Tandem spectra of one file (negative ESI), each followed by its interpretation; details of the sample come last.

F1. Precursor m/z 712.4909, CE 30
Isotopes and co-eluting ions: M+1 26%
249.1859   100 [C16H25O2-]; 283.2661   44; 277.2181   32 [C18H29O2-]; 255.2349   27; 642.4407   14 [C39H63O5P-•]; 98.9235   12
Interpretation: A weak lead: PE 34:3, C39H72NO8P, [M-H]-. Elutes at 11.1 min.

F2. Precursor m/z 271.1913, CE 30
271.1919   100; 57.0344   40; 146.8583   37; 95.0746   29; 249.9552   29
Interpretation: Ion formula probably C15H27O4-. The spectrum may be mixed. Elutes at 11.1 min.

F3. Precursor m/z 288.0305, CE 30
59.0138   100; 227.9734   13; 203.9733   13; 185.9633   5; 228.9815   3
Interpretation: Formula candidates: C11H12Cl2N3O2- (score 0.47, explains 100%). The spectrum may be mixed. Elutes at 11.1 min.

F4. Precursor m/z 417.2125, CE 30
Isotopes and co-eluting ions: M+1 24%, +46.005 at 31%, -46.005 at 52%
59.0139   100 [C2H3O2-]; 155.1073   14 [C9H15O2-]; 259.9374   12; 198.9288   10
Interpretation: Ion formula C20H33O9-; adduct and structure open. A better scan would help confirm this. Elutes at 11.0 min.

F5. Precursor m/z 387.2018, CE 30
59.0139   100 [C2H3O2-]; 387.2022   37 [C19H31O8- (precursor)]; 313.2876   29; 161.9004   28; 303.0095   26
Interpretation: Ion formula probably C19H31O8-. The spectrum may be mixed. Elutes at 11.0 min.

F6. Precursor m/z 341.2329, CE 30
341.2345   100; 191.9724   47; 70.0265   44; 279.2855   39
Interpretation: Ion formula probably C19H33O5-. A better scan would help confirm this. The spectrum may be mixed. Elutes at 11.1 min.

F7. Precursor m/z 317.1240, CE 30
59.0139   100 [C2H3O2-]; 99.0450   62 [C5H7O2-]; 87.0092   45 [C3H3O3-]; 222.7449   35; 311.7913   34
Interpretation: Ion formula probably C14H21O8-. The spectrum may be mixed. Elutes at 11.1 min.

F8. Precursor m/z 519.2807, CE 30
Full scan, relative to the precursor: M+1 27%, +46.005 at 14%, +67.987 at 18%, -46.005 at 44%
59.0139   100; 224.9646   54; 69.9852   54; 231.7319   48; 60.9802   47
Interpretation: Ion formula probably C25H43O11-. A better scan would help confirm this. Much of the strong signal is not assigned to this ion. Elutes at 11.1 min.

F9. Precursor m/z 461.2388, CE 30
59.0138   100 [C2H3O2-]; 113.0597   19; 439.2565   17; 156.0110   17
Interpretation: Ion formula probably C22H37O10-. A better scan would help confirm this. The spectrum may be mixed. Elutes at 11.1 min.

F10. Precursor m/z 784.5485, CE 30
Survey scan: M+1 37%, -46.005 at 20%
279.2339   100; 281.2488   59 [C18H33O2-]; 784.5478   33 [C43H79NO9P- (precursor)]; 269.2500   21; 267.2343   14
Interpretation: Ion formula probably C43H79NO9P-. Class: Glycerophospholipids. Elutes at 11.1 min.

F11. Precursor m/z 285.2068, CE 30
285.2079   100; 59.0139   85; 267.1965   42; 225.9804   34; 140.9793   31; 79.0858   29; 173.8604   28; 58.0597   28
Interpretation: Ion formula probably C16H29O4-. The spectrum may be mixed. Elutes at 11.1 min.

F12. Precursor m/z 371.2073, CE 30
59.0138   100 [C2H3O2-]; 198.1976   32; 169.0473   31; 104.1400   31
Interpretation: Ion formula probably C19H31O7-. The spectrum may be mixed. Elutes at 11.1 min.

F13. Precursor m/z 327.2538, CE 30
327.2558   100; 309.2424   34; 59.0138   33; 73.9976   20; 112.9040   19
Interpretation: Ion formula C19H35O4-; adduct and structure open. The spectrum may be mixed. Elutes at 11.1 min.

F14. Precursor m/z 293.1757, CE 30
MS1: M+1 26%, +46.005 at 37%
193.1596   100 [C13H21O-]; 293.1763   33 [C17H25O4- (precursor)]; 249.1842   28; 60.0746   24
Interpretation: C17H25O4-; most likely C17H26O4 as [M-H]-. No structure assigned. Elutes at 11.1 min.

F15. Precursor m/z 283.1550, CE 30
83.0502   100 [C5H7O-]; 126.1086   76
Interpretation: Ion formula C15H23O5-; adduct and structure open. A better scan would help confirm this. The spectrum may be mixed. Elutes at 11.1 min.

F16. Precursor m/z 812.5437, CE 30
279.2330   100 [C18H31O2-]; 295.2652   42; 812.5426   41 [C44H79NO10P- (precursor)]; 281.2488   33 [C18H33O2-]; 305.2492   31 [C20H33O2-]; 808.6484   13; 722.7967   13; 339.0448   11; 808.8887   11; 342.9162   10; 103.9083   10
Interpretation: Ion formula probably C44H79NO10P-. Elutes at 11.1 min.

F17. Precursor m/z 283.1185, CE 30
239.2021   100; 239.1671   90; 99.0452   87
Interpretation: Ion formula probably C14H19O6-. A better scan would help confirm this. The spectrum may be mixed. Elutes at 11.1 min.

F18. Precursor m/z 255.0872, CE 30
87.0084   100 [C3H3O3-]; 207.2663   63
Interpretation: Ion formula probably C12H15O6-. A better scan would help confirm this. The spectrum may be mixed. Elutes at 11.1 min.

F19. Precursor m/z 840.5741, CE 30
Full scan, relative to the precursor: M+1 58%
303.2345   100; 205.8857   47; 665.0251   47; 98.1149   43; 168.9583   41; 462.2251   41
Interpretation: Ion formula probably C46H83NO10P-. Elutes at 11.1 min.

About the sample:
Organism: Caenorhabditis elegans
Mass spectrometer: Thermo Orbitrap ID-X Tribrid
Preparation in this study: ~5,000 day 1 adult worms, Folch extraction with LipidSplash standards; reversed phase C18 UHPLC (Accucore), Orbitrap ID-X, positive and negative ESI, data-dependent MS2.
Method: negative mode lipidomics, C18
Time: day 1 adult
Material: whole worms (day 1 adults)
Medium: NGM plates with OP50, 51 mM NaCl
Genotype: wild type
Dataset: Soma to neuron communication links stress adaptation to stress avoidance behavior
